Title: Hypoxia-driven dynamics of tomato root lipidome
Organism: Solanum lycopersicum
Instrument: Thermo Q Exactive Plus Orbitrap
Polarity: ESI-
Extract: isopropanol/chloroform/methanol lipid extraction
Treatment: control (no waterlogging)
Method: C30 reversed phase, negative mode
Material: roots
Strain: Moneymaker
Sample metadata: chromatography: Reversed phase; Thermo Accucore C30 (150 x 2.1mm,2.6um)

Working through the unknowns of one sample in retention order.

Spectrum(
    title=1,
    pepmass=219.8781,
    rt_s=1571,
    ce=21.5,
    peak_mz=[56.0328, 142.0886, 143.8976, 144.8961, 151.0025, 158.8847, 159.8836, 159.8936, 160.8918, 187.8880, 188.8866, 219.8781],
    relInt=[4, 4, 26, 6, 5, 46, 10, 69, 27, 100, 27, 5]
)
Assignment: Reads as inorganic or metal-containing ion.

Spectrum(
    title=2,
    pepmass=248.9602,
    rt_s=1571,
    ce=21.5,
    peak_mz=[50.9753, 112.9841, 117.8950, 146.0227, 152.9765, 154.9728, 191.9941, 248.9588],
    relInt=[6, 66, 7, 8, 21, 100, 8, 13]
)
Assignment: Reads as inorganic or metal-containing ion.

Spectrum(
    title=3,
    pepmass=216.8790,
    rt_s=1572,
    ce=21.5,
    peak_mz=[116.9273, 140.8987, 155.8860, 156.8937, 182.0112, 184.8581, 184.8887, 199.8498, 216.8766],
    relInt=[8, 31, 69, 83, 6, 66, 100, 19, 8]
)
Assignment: Reads as inorganic or metal-containing ion.

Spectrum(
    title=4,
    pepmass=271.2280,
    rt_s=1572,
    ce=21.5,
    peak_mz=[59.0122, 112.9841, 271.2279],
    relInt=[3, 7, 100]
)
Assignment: Best ion formula, uncertain: C16H31O3-.

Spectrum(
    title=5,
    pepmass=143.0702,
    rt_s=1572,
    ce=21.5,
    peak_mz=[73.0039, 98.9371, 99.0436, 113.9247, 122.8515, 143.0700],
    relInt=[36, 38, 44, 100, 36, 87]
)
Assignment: Reads as inorganic or metal-containing ion. This scan alone may not settle the call. The spectrum may be mixed.

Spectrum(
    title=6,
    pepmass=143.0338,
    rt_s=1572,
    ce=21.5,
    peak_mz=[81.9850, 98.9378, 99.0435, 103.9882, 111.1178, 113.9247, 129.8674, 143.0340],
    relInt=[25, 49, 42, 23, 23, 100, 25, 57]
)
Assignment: Reads as inorganic or metal-containing ion. This scan alone may not settle the call. The spectrum may be mixed.

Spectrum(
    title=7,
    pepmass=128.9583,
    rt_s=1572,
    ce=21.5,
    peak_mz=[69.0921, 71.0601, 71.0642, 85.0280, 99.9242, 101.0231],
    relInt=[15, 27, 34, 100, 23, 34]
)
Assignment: Reads as inorganic or metal-containing ion. This scan alone may not settle the call. The spectrum may be mixed.

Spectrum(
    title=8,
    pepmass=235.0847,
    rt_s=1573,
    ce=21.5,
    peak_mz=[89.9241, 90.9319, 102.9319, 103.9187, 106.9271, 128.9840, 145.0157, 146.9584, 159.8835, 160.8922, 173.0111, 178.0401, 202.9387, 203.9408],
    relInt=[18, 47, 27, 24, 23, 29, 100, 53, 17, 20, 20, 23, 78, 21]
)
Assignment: Reads as inorganic or metal-containing ion. This scan alone may not settle the call.
